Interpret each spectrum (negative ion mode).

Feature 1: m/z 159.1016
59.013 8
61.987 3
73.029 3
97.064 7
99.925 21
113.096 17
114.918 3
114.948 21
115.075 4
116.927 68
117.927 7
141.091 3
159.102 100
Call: Composition C8H15O3-; not identified further.

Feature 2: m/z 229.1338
82.016 28 C3H2N2O-•
83.024 14 C3H3N2O-
91.054 100 C7H7-
92.058 5
117.033 13 C8H5O-
135.044 8
137.072 20 C7H9N2O- loss of C7H8
229.134 7 C14H17N2O- precursor
Call: Tentative composition C14H17N2O-. May be an in-source fragment. (p = 0.87).

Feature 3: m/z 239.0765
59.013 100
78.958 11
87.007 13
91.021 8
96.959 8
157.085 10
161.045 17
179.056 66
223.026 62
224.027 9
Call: Composition C8H15O8-; not identified further.

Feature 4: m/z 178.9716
59.013 11 C2H3O2-
71.012 6
78.958 30 O3P-
85.028 5
87.007 23
96.968 100 H2O4P- loss of C2H3NaO2
99.008 6
117.018 6
135.044 6
161.045 18
Call: Tentative composition C2H5NaO6P-. This ion alone may not settle the call. (p = 0.76).

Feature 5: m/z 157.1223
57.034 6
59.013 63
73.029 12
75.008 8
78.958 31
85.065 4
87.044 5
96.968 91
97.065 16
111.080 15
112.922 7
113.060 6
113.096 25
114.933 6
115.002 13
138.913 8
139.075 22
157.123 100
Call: C9H17O2-; most likely C9H18O2 as [M-H]-. No structure assigned.

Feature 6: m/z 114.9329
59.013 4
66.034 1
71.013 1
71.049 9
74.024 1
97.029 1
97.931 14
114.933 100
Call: No confident formula. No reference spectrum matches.

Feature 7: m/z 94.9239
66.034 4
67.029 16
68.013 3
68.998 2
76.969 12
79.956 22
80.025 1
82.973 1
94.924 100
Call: No confident formula. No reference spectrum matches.

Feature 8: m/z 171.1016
59.013 1 C2H3O2-
71.049 1 C4H7O-
74.024 1
78.958 2
89.023 17 C3H5O3- loss of C6H10
96.968 2
99.080 1 C6H11O- loss of C3H4O2
99.925 2
109.065 1 C7H9O- loss of C2H6O2
115.920 1
125.096 3 C8H13O- loss of CH2O2
127.076 14 C7H11O2- loss of C2H4O
127.111 7 C8H15O- loss of CO2
128.078 1
134.864 1
136.862 1
153.090 2 C9H13O2- loss of H2O
171.100 100 C9H15O3- precursor
Call: Tentative composition C9H15O3-. This spectrum alone may not be enough to confirm it. (p = 0.53).

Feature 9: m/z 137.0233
78.958 5
93.034 100 C6H5O- loss of CO2
94.037 5
108.021 16 C6H4O2-•
137.024 43 C7H5O3- precursor
Call: C7H5O3-; most likely C7H6O3 as [M-H]-. No structure assigned. This scan alone may not settle the call. (p = 0.88).
Chance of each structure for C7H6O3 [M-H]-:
  Salicylic acid, O=C(O)c1ccccc1O, p=0.25
  3-hydroxybenzoic acid, O=C(O)c1cccc(O)c1, p=0.09
  4-Hydroxybenzoic acid, O=C(O)c1ccc(O)cc1, p=0.08
  other, p=0.58

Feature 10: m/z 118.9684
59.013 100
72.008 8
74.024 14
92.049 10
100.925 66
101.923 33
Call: No confident formula. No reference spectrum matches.

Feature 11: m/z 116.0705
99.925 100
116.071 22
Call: Composition C5H10NO2-; not identified further. Much of the strong signal is not assigned to this ion.

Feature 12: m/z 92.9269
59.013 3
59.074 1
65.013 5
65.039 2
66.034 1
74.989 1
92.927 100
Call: No confident formula. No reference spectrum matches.

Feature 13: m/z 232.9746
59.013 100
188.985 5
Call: Small ions: 59.013 C2H3O2-. Formula candidates: C7H5O7S-, score 0.64. The first would be C7H6O7S as [M-H]-. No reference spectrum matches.

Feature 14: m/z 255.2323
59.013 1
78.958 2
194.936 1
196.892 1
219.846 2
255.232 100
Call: Tentative composition C16H31O2-.

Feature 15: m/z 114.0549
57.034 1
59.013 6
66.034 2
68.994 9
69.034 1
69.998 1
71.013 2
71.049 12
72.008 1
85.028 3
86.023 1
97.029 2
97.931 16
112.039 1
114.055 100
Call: C5H8NO2-; most likely C5H9NO2 as [M-H]-. No structure assigned.

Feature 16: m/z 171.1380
59.013 3 C2H3O2-
74.024 3
78.958 3
89.023 36
96.968 5
99.080 2 C6H11O- loss of C4H8O
99.925 5
109.065 3 C7H9O- loss of C3H10O
111.081 2 C7H11O- loss of C3H8O
115.920 4
125.096 7 C8H13O- loss of C2H6O
127.076 34 C7H11O2- loss of C3H8
127.111 15 C8H15O- loss of C2H4O
128.078 2
134.864 2
136.862 3
153.090 4
171.139 100 C10H19O2- precursor
Call: C10H19O2-; most likely C10H20O2 as [M-H]-. No structure assigned. Likely class: Fatty Acyls. (p = 0.96).

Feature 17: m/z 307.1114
82.016 14 C3H2N2O-•
83.024 14 C3H3N2O-
87.007 5 C3H3O3-
91.054 92 C7H7-
92.057 4
117.033 9 C8H5O-
128.053 5 C6H10NS-
137.072 30 C7H9N2O-
158.060 8 C10H8NO-
229.134 100
230.139 8
Call: Composition C15H19N2O3S-; not identified further. Likely class: Carboxylic acids and derivatives. (p = 0.90).

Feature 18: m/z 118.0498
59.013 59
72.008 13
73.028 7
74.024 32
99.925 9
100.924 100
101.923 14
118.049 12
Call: C4H8NO3-; most likely C4H9NO3 as [M-H]-. No structure assigned.

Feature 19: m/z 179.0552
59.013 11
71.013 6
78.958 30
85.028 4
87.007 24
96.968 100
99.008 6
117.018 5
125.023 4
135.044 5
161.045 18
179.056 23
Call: Composition C6H11O6-; not identified further. Much of the strong signal is not assigned to this ion.

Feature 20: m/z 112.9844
57.034 4
68.994 100 CF3- loss of CO2
79.956 6
85.028 13
112.985 5 C2F3O2- precursor
Call: Tentative composition C2F3O2-. This spectrum alone may not be enough to confirm it. (p = 0.56).
Chance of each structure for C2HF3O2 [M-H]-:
  Trifluoroacetic acid, O=C(O)C(F)(F)F, p=0.44
  other, p=0.56

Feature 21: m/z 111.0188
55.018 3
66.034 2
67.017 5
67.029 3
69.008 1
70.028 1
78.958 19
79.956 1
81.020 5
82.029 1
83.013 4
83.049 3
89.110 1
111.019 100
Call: C4H3N2O2-; most likely C4H4N2O2 as [M-H]-. No structure assigned.

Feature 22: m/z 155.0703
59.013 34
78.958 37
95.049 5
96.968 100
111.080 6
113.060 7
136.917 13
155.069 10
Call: C8H11O3-; most likely C8H12O3 as [M-H]-. No structure assigned. Much of the strong signal is not assigned to this ion.

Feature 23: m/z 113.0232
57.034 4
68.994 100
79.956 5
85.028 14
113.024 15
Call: C5H5O3-; most likely C5H6O3 as [M-H]-. No structure assigned.

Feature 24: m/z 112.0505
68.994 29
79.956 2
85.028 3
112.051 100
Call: Tentative composition C4H6N3O-.

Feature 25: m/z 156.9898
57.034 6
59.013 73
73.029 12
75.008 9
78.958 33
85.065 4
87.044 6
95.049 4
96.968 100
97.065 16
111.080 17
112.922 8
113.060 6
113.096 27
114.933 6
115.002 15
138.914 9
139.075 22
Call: Precursor loses C2H4O2 to 96.968, H3PO4 to 59.013. Small ions: 75.008 C2H3O3-, 73.029 C3H5O2-, 59.013 C2H3O2-. No confident formula. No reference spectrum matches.

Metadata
Source given for the study: Rattus norvegicus
MS platform: Thermo Q Exactive HF-X Orbitrap
Method: negative ion mode, reversed phase HSS T3
This injection: material: Rat H9C2 cell line; chromatography: Reversed phase; ACQUITY UPLC HSS T3 (100 x 2.1mm,1.8um)
Data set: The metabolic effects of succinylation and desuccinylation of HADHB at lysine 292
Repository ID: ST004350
